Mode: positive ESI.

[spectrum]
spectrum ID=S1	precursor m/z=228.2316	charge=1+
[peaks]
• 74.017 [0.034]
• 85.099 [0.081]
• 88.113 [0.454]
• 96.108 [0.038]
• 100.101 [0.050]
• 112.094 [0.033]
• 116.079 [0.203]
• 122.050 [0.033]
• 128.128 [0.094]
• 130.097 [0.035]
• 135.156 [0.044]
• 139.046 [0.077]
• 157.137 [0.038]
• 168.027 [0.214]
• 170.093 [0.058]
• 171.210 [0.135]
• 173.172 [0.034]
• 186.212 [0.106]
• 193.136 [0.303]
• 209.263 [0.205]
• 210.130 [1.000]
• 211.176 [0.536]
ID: Tentative composition C14H30NO+. Some main peaks are unassigned, so the spectrum may be mixed. Retention time: 23.5 min.

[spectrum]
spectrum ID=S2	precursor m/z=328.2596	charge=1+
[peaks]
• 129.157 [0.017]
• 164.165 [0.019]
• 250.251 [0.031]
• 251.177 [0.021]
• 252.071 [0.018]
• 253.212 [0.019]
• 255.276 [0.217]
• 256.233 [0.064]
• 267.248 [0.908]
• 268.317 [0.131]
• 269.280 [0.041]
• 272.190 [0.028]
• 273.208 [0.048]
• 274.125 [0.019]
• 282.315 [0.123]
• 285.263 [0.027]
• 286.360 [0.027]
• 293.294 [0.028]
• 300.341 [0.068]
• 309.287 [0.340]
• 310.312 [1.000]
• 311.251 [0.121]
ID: Composition C20H35NNaO+; not identified further. Another ion of the same compound would help confirm this. Some main peaks are unassigned, so the spectrum may be mixed. Retention time: 23.3 min.

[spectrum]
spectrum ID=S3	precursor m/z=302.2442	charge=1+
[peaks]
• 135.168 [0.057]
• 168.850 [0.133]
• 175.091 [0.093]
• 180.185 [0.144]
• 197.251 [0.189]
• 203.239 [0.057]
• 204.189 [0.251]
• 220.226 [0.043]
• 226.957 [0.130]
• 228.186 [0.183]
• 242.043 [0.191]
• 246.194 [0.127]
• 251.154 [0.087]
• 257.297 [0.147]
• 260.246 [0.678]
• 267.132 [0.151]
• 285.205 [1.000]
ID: Composition C18H33NNaO+; not identified further. Another ion of the same compound would help confirm this. Retention time: 23.1 min.

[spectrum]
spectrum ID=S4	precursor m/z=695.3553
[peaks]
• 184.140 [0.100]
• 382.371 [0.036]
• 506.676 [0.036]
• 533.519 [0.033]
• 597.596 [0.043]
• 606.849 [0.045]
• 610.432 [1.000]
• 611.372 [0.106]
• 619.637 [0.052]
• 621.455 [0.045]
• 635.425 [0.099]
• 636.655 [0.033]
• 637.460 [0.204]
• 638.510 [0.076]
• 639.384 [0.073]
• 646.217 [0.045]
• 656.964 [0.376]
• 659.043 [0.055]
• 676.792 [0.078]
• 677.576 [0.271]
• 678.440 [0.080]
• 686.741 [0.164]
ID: Tentative composition C35H57N2O8P2+. Another ion of the same compound would help confirm this. Some main peaks are unassigned, so the spectrum may be mixed. Retention time: 22.7 min.

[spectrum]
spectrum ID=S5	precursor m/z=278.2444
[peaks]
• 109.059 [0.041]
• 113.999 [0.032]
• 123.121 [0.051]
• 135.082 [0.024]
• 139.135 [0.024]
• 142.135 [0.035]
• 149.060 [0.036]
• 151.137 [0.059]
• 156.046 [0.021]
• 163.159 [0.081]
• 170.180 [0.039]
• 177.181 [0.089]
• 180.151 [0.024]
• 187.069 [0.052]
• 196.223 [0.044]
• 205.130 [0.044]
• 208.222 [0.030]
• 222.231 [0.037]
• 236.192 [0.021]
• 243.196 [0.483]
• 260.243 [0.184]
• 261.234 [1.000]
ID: Tentative composition C16H33NNaO+. Another ion of the same compound would help confirm this. Some main peaks are unassigned, so the spectrum may be mixed. Retention time: 23.4 min.

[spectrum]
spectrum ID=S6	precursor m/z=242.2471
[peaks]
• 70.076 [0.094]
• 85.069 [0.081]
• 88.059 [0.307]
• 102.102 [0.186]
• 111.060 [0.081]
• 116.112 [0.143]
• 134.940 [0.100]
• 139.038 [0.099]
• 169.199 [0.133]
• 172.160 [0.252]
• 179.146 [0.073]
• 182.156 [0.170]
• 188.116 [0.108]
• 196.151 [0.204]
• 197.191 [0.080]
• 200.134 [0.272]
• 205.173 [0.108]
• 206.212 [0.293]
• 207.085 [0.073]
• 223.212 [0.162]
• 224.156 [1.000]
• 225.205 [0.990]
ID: Tentative composition C15H32NO+. Some main peaks are unassigned, so the spectrum may be mixed. Retention time: 23.5 min.

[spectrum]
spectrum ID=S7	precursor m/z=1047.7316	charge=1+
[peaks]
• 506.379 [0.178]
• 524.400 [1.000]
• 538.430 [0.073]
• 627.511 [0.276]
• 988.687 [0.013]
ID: Composition C52H109N2O14P2+; not identified further. This scan alone may not settle the call. Some main peaks are unassigned, so the spectrum may be mixed. Retention time: 23.6 min.

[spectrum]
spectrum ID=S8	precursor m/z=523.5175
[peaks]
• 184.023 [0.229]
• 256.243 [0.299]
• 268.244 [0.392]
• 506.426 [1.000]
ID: Tentative composition C33H67N2O2+. This scan alone may not settle the call. Some main peaks are unassigned, so the spectrum may be mixed. Retention time: 23.6 min.

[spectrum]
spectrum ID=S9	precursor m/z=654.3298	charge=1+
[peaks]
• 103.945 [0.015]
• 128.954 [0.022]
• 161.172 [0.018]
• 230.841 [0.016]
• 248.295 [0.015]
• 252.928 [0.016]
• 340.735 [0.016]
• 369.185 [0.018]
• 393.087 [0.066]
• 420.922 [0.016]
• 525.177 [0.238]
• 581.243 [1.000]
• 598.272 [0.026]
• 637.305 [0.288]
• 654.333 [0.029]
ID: Tentative composition C33H54NO8P2+. Estimated probability 0.58. Retention time: 22.7 min.
Ranked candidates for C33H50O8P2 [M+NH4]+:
CC(C)(C)c1ccc(OP2(=O)OCC3(CO2)COP(=O)(Oc2ccc(C(C)(C)C)cc2C(C)(C)C)OC3)c(C(C)(C)C)c1 0.33
other 0.67
Fragment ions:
393.087: C15H23O8P2+
581.243: C29H43O8P2+
637.305: C33H51O8P2+
654.333: C33H54NO8P2+ precursor

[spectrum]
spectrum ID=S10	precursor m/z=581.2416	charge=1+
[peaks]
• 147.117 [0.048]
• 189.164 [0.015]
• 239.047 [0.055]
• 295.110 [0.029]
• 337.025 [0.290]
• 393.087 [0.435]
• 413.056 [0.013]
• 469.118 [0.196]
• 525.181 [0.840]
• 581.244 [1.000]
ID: Neutral losses: C4H8 to 525.181. By mass alone: 147.117 C11H15+. Retention time: 23.3 min.

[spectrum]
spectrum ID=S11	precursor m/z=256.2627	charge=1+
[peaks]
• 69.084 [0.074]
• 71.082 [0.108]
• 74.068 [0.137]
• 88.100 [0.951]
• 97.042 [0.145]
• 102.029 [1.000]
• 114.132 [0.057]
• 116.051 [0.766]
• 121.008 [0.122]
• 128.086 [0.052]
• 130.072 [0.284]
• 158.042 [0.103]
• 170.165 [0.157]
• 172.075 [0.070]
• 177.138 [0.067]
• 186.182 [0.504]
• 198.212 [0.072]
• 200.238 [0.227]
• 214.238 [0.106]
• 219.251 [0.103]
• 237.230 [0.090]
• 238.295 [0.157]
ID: Tentative composition C16H34NO+. Some main peaks are unassigned, so the spectrum may be mixed. Retention time: 23.4 min.

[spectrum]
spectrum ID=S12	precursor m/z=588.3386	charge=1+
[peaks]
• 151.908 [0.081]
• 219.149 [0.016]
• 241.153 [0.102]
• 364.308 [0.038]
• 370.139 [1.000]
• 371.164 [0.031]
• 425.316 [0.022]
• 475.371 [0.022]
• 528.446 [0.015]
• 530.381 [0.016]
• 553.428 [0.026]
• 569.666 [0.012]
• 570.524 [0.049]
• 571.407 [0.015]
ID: Likely CC(C)(C)c1cc(Cn2c(=O)[nH]c(=O)n(Cc3cc(C(C)(C)C)c(O)c(C(C)(C)C)c3)c2=O)cc(C(C)(C)C)c1O (C33H47N3O5, [M+Na]+). Class: Benzene and substituted derivatives. This scan alone may not settle the call. Estimated probability 0.71. Retention time: 22.7 min.
Ranked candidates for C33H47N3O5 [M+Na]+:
CC(C)(C)c1cc(Cn2c(=O)[nH]c(=O)n(Cc3cc(C(C)(C)C)c(O)c(C(C)(C)C)c3)c2=O)cc(C(C)(C)C)c1O 0.71
other 0.29
Fragment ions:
241.153: C10H22N2NaO3+

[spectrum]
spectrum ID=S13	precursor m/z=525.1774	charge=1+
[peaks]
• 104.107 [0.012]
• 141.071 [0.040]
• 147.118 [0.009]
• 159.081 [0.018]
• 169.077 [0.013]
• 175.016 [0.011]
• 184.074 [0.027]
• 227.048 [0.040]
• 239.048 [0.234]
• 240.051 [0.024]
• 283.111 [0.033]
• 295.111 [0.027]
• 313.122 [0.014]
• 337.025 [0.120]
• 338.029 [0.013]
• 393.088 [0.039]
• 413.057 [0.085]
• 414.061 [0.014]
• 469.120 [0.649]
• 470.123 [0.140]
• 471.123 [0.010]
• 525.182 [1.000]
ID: Ion C25H35O8P2+, likely [M+H]+ of C25H34O8P2; structure open. Estimated probability 0.75. Retention time: 23.2 min.
Ranked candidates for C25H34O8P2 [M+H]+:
CC(C)(C)c1ccc(OP2(=O)OCC3(CO2)COP(=O)(Oc2ccc(C(C)(C)C)cc2)OC3)cc1 (in silico) 0.12
CC(C)(C)c1ccccc1OP1(=O)OCC2(CO1)COP(=O)(Oc1ccccc1C(C)(C)C)OC2 (in silico) 0.05
other 0.83
Fragment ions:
141.071: C11H9+
227.048: C10H12O4P+
239.048: C11H12O4P+
283.111: C14H20O4P+
337.025: C11H15O8P2+
413.057: C17H19O8P2+
469.120: C21H27O8P2+
525.182: C25H35O8P2+ precursor

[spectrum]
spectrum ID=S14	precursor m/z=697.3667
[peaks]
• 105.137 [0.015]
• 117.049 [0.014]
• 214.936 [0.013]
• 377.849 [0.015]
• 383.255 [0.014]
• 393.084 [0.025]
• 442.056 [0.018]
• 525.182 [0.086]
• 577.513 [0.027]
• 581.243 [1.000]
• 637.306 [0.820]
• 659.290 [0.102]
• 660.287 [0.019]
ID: Not annotated. Retention time: 23.1 min.

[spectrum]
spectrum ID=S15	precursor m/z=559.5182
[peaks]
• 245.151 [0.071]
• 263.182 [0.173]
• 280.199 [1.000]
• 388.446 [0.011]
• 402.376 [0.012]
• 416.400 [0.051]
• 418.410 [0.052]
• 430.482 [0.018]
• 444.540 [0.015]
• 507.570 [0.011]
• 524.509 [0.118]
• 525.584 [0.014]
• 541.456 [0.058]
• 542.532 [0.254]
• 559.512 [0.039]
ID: Tentative composition C36H67N2O2+. This scan alone may not settle the call. Some main peaks are unassigned, so the spectrum may be mixed. Retention time: 23.3 min.

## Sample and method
Organism or sample type: Homo sapiens
Instrument: LTQ Orbitrap Velos
Study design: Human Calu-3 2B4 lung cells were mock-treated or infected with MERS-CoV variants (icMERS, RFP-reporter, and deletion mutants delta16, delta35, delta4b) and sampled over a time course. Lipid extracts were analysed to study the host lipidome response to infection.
Method: lipidomics, positive mode
Material: Calu-3 2B4 cells
Time: 12 hours
Treatment: MERS-CoV delta16 mutant infection
Title: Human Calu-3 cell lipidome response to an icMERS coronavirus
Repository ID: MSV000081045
